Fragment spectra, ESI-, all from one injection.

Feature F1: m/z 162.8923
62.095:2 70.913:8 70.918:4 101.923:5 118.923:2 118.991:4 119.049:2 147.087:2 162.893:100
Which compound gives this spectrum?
Likely inorganic or metal-containing ion. This scan alone may not settle the call. Estimated probability 0.78. It comes off at 1711 s. CE 21.5.

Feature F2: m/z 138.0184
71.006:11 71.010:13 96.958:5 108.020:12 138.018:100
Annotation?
Likely inorganic or metal-containing ion. This scan alone may not settle the call. Estimated probability 0.78. It comes off at 1711 s. CE 21.5.

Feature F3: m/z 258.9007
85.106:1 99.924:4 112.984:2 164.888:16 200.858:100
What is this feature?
Likely inorganic or metal-containing ion. This scan alone may not settle the call. Estimated probability 0.78. It comes off at 1710 s. CE 21.5.

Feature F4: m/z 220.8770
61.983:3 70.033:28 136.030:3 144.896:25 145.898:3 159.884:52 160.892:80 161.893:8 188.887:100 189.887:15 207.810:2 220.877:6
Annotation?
Likely inorganic or metal-containing ion. Estimated probability 0.80. It comes off at 1710 s. CE 21.5.

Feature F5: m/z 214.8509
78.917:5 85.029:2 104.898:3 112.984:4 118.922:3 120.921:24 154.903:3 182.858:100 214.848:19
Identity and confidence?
Likely inorganic or metal-containing ion. This scan alone may not settle the call. Estimated probability 0.78. The spectrum may be mixed. It comes off at 1708 s. CE 21.5.

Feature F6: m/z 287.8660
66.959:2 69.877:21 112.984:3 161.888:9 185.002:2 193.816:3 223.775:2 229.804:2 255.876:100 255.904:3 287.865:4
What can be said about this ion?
Likely inorganic or metal-containing ion. This scan alone may not settle the call. Estimated probability 0.78. It comes off at 1707 s. CE 21.5.

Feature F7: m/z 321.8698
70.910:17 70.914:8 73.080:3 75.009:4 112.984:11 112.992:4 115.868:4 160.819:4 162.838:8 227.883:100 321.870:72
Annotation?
Likely inorganic or metal-containing ion. Estimated probability 0.80. It comes off at 1711 s. CE 21.5.

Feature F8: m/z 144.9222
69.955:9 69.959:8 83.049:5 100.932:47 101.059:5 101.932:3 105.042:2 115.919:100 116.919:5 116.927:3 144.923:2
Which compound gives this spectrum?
Likely inorganic or metal-containing ion. Estimated probability 0.80. It comes off at 1708 s. CE 21.5.

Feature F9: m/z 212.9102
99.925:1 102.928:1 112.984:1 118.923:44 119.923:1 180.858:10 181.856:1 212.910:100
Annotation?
Likely inorganic or metal-containing ion. Estimated probability 0.80. It comes off at 1710 s. CE 21.5.

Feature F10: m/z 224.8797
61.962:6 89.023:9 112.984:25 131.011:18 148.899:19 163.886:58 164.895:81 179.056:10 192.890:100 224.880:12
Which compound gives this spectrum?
Likely inorganic or metal-containing ion. Estimated probability 0.80. It comes off at 1714 s. CE 21.5.

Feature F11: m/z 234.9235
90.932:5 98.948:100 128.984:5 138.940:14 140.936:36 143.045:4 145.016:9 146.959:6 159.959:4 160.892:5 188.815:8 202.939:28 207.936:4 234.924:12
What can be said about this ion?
Likely inorganic or metal-containing ion. Estimated probability 0.80. It comes off at 1708 s. CE 21.5.

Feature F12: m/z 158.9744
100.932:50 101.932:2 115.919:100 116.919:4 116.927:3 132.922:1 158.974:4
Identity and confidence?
Likely inorganic or metal-containing ion. Estimated probability 0.80. It comes off at 1713 s. CE 21.5.

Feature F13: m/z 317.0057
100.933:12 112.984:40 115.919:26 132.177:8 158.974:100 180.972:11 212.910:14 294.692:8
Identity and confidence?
Likely inorganic or metal-containing ion. Estimated probability 0.80. It comes off at 1710 s. CE 21.5.

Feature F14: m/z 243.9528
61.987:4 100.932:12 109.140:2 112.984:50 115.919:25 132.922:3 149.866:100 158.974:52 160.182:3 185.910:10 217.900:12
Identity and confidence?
Likely inorganic or metal-containing ion. Estimated probability 0.80. The spectrum may be mixed. It comes off at 1709 s. CE 21.5.

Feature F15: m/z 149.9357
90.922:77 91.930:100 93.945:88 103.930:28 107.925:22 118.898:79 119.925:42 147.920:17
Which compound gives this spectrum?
Likely inorganic or metal-containing ion. Estimated probability 0.80. It comes off at 1710 s. CE 21.5.

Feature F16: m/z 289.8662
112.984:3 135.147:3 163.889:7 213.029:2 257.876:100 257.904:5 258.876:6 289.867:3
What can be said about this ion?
Likely inorganic or metal-containing ion. This scan alone may not settle the call. Estimated probability 0.78. It comes off at 1707 s. CE 21.5.

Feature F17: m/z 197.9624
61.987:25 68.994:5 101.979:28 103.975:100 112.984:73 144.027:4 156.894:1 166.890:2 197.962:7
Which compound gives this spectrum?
Likely inorganic or metal-containing ion. Estimated probability 0.80. It comes off at 1710 s. CE 21.5.

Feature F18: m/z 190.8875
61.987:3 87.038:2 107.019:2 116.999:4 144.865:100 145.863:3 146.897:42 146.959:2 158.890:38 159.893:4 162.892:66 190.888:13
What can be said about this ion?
Likely inorganic or metal-containing ion. Estimated probability 0.80. The spectrum may be mixed. It comes off at 1709 s. CE 21.5.

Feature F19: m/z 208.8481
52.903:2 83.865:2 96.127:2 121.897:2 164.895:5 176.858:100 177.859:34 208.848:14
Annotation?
Likely inorganic or metal-containing ion. Estimated probability 0.80. It comes off at 1708 s. CE 21.5.

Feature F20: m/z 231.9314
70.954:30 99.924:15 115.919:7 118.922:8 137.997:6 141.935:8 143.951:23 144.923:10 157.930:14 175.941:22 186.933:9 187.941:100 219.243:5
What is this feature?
Likely inorganic or metal-containing ion. Estimated probability 0.80. It comes off at 1712 s. CE 21.5.

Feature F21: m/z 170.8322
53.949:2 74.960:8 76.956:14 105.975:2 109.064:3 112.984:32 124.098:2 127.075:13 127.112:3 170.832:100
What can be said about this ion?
Likely inorganic or metal-containing ion. Estimated probability 0.80. The spectrum may be mixed. It comes off at 1708 s. CE 21.5.

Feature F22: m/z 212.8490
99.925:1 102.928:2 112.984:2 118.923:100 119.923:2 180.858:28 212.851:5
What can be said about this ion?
Likely inorganic or metal-containing ion. Estimated probability 0.80. The spectrum may be mixed. It comes off at 1713 s. CE 21.5.

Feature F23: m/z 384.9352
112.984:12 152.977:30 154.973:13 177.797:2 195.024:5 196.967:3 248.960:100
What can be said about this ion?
Likely inorganic or metal-containing ion. Estimated probability 0.80. It comes off at 1707 s. CE 21.5.

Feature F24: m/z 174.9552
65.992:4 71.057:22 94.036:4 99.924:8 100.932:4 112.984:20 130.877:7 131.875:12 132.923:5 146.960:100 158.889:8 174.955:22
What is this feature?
Likely inorganic or metal-containing ion. This scan alone may not settle the call. Estimated probability 0.78. It comes off at 1709 s. CE 21.5.

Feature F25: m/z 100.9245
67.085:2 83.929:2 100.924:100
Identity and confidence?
Likely inorganic or metal-containing ion. This scan alone may not settle the call. Estimated probability 0.78. The spectrum may be mixed. It comes off at 1711 s. CE 21.5.

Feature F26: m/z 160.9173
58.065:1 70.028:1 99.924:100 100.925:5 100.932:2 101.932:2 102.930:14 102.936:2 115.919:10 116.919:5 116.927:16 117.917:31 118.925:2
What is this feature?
Likely inorganic or metal-containing ion. Estimated probability 0.80. The spectrum may be mixed. It comes off at 1712 s. CE 21.5.

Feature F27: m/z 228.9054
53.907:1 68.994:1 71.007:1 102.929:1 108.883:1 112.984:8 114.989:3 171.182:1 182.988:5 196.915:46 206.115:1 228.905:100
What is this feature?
Likely inorganic or metal-containing ion. Estimated probability 0.80. It comes off at 1708 s. CE 21.5.

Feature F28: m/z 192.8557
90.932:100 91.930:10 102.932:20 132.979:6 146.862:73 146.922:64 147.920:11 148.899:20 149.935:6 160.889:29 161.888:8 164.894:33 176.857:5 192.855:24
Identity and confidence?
Likely inorganic or metal-containing ion. Estimated probability 0.80. The spectrum may be mixed. It comes off at 1709 s. CE 21.5.

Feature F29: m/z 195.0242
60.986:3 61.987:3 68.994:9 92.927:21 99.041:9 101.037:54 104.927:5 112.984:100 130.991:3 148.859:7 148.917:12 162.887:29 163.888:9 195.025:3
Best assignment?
Likely inorganic or metal-containing ion. Estimated probability 0.80. The spectrum may be mixed. It comes off at 1707 s. CE 21.5.

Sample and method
Organism: Solanum lycopersicum
MS platform: Thermo Q Exactive Plus Orbitrap
This injection: strain: Moneymaker; material: roots; method: C30 reversed phase, negative mode; extract: isopropanol/chloroform/methanol lipid extraction; treatment: control (no waterlogging); chromatography: Reversed phase; Thermo Accucore C30 (150 x 2.1mm,2.6um)
Data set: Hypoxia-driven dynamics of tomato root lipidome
